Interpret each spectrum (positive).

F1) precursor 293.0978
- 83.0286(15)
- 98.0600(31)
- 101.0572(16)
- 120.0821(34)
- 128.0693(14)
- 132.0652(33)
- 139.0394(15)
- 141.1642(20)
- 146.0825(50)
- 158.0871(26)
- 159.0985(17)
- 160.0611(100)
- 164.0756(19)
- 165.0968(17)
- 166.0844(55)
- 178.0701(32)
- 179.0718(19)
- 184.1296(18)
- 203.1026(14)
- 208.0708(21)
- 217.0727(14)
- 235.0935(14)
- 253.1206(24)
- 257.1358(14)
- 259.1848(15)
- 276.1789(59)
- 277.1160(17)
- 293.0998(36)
[M+H]+ of C10H16N2O8; best candidate, uncertain: EDTA, O=C(O)CN(CCN(CC(=O)O)CC(=O)O)CC(=O)O. tR 2.1 min.

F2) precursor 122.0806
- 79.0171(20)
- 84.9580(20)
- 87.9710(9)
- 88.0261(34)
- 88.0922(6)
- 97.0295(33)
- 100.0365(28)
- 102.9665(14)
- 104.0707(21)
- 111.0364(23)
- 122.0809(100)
Neutral losses: H2O to 104.0707, H2S to 88.0922. Fragments with one fitting formula: 104.0707 C4H10NO2+. tR 1.7 min.

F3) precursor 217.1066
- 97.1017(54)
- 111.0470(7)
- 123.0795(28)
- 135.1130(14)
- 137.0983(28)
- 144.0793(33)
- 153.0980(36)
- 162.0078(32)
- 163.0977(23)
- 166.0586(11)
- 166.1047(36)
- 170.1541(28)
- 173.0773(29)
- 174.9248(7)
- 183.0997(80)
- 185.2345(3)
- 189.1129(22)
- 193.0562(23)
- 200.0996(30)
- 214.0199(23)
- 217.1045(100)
Fragments with one fitting formula: 163.0977 C8H11N4+, 135.1130 C5H15N2O2+, 97.1017 C7H13+. tR 2.0 min.

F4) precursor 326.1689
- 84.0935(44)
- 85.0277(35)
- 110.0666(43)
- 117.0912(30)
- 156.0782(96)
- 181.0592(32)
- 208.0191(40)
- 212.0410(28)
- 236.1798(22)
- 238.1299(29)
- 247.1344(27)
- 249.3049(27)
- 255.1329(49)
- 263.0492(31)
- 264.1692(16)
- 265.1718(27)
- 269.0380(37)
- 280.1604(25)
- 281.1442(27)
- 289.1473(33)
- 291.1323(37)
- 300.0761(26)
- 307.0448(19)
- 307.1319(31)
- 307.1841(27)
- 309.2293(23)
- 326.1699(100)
Neutral losses: H2O + NH3 to 291.1323. Fragments with one fitting formula: 117.0912 C6H13O2+. tR 2.0 min.

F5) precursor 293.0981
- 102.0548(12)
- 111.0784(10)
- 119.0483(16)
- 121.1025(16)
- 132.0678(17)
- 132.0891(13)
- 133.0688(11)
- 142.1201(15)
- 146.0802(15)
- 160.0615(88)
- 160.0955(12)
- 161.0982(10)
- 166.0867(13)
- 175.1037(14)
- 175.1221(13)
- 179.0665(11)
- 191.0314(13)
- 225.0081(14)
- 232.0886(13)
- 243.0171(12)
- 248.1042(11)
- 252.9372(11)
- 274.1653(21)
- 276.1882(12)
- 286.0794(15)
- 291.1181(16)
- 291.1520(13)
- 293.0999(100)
Fragments with one fitting formula: 160.0615 C7H6N5+, 102.0548 C4H8NO2+. tR 1.9 min.

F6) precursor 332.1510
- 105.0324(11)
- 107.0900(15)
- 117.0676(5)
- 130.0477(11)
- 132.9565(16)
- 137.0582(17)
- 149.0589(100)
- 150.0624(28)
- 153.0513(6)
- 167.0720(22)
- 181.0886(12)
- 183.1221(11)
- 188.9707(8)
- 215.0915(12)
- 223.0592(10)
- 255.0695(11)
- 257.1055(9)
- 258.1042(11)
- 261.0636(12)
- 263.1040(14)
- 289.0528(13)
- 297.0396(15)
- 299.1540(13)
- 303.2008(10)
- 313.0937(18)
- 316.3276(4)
Ion formula probably C18H22NO5+. This scan alone may not settle the call. tR 2.1 min.

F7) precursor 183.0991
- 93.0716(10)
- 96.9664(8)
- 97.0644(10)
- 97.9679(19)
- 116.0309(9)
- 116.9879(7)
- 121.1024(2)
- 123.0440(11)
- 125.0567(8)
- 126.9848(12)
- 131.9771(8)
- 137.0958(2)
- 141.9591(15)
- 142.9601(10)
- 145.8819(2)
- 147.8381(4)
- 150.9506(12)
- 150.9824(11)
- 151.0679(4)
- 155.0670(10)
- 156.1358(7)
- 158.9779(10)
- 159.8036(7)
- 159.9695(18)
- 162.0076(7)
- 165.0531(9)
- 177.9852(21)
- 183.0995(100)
Neutral losses: C2H4 to 155.0670. Fragments with one fitting formula: 123.0440 C7H7O2+. tR 1.8 min.

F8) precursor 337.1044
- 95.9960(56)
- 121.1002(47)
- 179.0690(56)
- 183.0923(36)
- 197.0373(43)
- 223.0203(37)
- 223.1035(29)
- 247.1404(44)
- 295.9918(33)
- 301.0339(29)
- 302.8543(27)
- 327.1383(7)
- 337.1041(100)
Ion formula probably C18H18NaO5+. This ion alone may not settle the call. tR 1.8 min.

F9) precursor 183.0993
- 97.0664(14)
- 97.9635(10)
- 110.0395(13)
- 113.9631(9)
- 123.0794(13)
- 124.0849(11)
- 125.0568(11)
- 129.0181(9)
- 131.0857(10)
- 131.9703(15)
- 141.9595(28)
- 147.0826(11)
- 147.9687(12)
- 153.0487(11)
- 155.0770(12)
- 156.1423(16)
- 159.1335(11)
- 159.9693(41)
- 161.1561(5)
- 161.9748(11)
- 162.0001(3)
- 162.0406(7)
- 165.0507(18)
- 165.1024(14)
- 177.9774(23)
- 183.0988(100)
Ion formula probably C6H11N6O+. This spectrum alone may not be enough to confirm it. Some main peaks are unassigned, so the spectrum may be mixed. tR 1.8 min.

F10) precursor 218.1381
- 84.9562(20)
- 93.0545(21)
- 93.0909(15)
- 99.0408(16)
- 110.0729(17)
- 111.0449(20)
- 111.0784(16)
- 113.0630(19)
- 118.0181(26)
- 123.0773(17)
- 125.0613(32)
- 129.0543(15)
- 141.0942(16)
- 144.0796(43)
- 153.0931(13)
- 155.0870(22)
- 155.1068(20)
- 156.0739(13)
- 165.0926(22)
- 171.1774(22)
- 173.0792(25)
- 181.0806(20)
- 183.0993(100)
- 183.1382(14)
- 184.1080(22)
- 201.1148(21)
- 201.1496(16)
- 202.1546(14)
Composition C10H20NO4+; not identified further. This scan alone may not settle the call. tR 2.1 min.

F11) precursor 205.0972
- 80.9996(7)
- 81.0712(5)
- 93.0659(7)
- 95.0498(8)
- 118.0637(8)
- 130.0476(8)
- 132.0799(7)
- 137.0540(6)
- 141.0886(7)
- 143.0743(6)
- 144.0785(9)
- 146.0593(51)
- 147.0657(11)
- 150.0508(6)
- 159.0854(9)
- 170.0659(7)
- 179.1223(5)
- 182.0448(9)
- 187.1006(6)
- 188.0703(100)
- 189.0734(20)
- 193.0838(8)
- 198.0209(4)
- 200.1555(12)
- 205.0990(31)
[M+H]+ of C11H12N2O2, probably Tryptophan, NC(Cc1c[nH]c2ccccc12)C(=O)O. This scan alone may not settle the call. Confidence 0.87. tR 1.6 min.
Chance of each structure for C11H12N2O2 [M+H]+: Tryptophan, NC(Cc1c[nH]c2ccccc12)C(=O)O: 0.87; none of these: 0.13
Peak formulas, by exact mass: 205.0990: C11H13N2O2+ (precursor); 188.0703: C11H10NO2+; 146.0593: C9H8NO+; 132.0799: C9H10N+ (*Cc1c[nH]c2ccccc12); 95.0498: C6H7O+

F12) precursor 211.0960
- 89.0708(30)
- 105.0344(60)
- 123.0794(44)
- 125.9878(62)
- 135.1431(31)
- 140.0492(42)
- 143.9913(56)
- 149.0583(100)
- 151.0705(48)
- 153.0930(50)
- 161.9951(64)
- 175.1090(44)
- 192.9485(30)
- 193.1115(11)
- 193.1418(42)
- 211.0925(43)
Ion formula probably C11H15O4+. This spectrum alone may not be enough to confirm it. Some main peaks are unassigned, so the spectrum may be mixed. tR 1.8 min.

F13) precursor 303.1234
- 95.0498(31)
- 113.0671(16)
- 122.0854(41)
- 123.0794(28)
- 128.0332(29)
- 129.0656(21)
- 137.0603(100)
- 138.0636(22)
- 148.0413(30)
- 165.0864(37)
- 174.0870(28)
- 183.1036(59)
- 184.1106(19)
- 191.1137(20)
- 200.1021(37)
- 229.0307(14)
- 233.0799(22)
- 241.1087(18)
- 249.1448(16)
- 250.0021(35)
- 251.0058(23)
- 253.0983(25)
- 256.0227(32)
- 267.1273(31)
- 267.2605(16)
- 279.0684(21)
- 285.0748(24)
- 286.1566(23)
Ion formula probably C17H19O5+. Some main peaks are unassigned, so the spectrum may be mixed. tR 2.1 min.

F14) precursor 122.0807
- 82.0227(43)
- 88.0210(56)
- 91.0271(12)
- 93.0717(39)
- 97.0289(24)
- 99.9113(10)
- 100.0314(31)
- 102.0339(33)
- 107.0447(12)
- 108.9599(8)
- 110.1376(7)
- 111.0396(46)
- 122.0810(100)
Unknown. tR 2.1 min.

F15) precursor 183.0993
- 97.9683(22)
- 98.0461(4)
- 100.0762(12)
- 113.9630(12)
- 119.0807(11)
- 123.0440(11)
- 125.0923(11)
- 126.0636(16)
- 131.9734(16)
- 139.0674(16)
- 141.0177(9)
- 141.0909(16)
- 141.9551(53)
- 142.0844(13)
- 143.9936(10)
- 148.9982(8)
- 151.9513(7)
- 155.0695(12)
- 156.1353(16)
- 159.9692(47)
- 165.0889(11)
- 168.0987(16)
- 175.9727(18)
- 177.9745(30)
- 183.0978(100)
Neutral losses: H2O to 165.0889. Fragments with one fitting formula: 141.0909 C8H13O2+, 123.0440 C7H7O2+. tR 1.7 min.

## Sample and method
Sample origin: Homo sapiens
MS platform: maXis
Material: skin swab
Method: C18 reverse phase, ESI positive, maXis
Extract: ethanol-water (1:1)
Clinical group: psoriasis
Title: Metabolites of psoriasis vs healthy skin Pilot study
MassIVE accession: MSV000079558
